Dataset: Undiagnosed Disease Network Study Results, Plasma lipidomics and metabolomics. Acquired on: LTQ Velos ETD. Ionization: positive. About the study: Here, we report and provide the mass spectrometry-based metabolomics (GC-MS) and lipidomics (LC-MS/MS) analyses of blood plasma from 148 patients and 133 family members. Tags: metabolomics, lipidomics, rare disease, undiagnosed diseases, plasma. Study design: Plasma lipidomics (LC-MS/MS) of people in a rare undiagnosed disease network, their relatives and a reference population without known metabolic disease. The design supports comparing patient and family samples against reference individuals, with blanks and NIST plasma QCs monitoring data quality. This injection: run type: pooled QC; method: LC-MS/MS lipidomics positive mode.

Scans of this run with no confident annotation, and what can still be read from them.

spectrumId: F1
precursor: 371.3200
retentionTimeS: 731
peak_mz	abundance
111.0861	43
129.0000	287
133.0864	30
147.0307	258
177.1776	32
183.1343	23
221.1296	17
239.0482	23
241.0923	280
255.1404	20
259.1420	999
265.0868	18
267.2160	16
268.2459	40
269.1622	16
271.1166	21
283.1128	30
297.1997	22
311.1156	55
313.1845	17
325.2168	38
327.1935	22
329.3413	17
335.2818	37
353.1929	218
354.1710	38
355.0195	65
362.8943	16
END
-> Reads as siloxane background ion. This scan alone may not settle the call. Estimated probability 0.93.

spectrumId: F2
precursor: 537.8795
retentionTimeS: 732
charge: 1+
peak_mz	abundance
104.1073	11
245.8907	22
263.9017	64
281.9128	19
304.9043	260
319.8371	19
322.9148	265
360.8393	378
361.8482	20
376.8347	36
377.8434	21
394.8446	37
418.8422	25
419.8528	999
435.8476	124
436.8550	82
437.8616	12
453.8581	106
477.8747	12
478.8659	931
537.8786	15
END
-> Reads as inorganic or metal-containing ion. Estimated probability 0.80.

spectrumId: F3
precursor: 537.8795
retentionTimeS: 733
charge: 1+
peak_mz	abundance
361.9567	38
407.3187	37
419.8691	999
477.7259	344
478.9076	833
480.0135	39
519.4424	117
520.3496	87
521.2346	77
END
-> Reads as inorganic or metal-containing ion. Estimated probability 0.65.

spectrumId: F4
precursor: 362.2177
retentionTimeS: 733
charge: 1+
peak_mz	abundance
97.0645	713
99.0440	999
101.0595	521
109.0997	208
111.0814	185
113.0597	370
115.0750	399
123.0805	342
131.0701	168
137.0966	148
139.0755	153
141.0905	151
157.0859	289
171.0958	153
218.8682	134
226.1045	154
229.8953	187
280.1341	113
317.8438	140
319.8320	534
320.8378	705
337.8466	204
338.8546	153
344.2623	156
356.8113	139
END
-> Likely formula C17H28O7 ([M+NH4]+, ion C17H32NO7+). This scan alone may not settle the call. Estimated probability 0.75.
Annotated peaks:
  m/z 157.0859 C8H13O3+
  m/z 141.0905 C8H13O2+
  m/z 139.0755 C8H11O2+
  m/z 137.0966 C9H13O+
  m/z 131.0701 C6H11O3+
  m/z 123.0805 C8H11O+
  m/z 115.0750 C6H11O2+
  m/z 113.0597 C6H9O2+
  m/z 111.0814 C7H11O+
  m/z 101.0595 C5H9O2+
  m/z 99.0440 C5H7O2+
  m/z 97.0645 C6H9O+

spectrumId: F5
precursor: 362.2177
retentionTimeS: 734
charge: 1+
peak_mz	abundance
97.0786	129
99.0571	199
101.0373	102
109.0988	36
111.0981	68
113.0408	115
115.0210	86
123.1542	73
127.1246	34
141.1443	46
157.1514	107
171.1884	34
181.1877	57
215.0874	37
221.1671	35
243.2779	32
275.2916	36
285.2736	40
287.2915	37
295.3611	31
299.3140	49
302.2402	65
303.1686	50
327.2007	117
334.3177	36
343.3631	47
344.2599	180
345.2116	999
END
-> The ion is C17H32NO7+. This scan alone may not settle the call.

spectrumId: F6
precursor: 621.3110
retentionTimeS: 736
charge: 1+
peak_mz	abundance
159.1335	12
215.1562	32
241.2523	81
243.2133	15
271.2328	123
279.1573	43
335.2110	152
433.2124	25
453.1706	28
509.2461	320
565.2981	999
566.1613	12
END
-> The ion is C33H51O7P2+. This scan alone may not settle the call. Much of the strong signal is not assigned to this ion.

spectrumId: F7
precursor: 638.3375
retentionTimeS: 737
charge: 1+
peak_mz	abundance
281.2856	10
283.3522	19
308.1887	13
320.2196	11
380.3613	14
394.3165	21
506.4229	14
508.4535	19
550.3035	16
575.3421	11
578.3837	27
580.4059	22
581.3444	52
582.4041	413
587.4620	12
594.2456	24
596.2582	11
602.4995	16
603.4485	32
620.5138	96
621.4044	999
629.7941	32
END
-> Best ion formula, uncertain: C33H54NO7P2+. Another ion of the same compound would help confirm this. Much of the strong signal is not assigned to this ion.

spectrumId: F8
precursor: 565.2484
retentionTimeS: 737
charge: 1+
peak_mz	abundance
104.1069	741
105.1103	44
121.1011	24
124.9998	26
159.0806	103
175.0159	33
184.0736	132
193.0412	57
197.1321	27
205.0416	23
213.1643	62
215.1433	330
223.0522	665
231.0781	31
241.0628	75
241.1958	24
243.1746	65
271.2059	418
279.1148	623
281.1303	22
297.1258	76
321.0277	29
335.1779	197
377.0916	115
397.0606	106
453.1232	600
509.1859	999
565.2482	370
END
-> Best ion formula, uncertain: C29H43O7P2+. Estimated probability 0.58.
Annotated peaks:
  m/z 565.2482 C29H43O7P2+ precursor
  m/z 509.1859 C25H35O7P2+ loss of C4H8
  m/z 453.1232 C21H27O7P2+ loss of C8H16
  m/z 397.0606 C17H19O7P2+ loss of C12H24
  m/z 377.0916 C15H23O7P2+ loss of C14H20
  m/z 335.1779 C19H28O3P+
  m/z 297.1258 C15H22O4P+
  m/z 279.1148 C15H20O3P+
  m/z 271.2059 C19H27O+
  m/z 243.1746 C17H23O+
  m/z 241.0628 C11H14O4P+
  m/z 223.0522 C11H12O3P+
  m/z 215.1433 C15H19O+
  m/z 213.1643 C16H21+
  m/z 184.0736 C9H12O4+•
  m/z 159.0806 C11H11O+

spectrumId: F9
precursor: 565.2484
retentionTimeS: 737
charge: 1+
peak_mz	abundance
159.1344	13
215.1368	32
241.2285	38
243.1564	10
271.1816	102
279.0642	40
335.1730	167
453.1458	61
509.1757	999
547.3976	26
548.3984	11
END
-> No formula scored well. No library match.

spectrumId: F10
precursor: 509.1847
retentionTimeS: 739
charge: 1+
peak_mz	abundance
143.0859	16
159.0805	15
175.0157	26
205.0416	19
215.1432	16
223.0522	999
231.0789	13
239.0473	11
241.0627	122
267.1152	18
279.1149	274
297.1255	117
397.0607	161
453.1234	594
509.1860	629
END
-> Reads as metal adduct ion. Estimated probability 0.66.

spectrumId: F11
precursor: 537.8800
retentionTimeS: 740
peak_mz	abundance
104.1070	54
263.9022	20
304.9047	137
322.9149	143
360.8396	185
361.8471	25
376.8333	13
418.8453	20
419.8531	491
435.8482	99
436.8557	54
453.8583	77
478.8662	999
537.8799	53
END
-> Reads as inorganic or metal-containing ion. Estimated probability 0.80.

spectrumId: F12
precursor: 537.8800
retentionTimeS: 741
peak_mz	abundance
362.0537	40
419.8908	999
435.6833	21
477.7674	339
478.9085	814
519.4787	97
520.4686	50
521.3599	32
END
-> Reads as inorganic or metal-containing ion. This scan alone may not settle the call. Estimated probability 0.78.

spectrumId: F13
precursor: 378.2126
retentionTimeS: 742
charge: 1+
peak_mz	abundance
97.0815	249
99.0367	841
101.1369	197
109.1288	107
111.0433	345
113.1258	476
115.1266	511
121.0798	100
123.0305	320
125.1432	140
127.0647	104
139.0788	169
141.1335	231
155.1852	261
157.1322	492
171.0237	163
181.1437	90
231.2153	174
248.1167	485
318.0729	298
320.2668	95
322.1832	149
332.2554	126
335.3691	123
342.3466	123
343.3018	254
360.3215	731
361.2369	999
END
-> Best ion formula, uncertain: C17H32NO8+. This scan alone may not settle the call.

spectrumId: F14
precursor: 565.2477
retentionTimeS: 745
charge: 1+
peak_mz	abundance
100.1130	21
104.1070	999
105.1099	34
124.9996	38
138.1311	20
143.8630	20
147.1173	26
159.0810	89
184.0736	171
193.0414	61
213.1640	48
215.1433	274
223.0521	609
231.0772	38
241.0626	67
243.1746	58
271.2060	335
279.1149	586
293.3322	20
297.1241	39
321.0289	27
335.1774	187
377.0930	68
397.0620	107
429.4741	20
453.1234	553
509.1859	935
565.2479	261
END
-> Precursor loses C4H8 to 509.1859. By mass alone: 104.1070 C5H14NO+. Often a marker: 104.1070 (choline); isomers are possible. No formula scored well. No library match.

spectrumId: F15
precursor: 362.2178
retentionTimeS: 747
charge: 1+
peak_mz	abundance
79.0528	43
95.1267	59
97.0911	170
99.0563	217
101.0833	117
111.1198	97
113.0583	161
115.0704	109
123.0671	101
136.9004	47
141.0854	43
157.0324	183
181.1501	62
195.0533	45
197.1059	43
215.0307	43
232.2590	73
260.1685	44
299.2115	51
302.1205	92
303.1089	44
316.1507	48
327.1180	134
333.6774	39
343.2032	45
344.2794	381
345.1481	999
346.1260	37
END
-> The ion is C17H32NO7+. This scan alone may not settle the call.
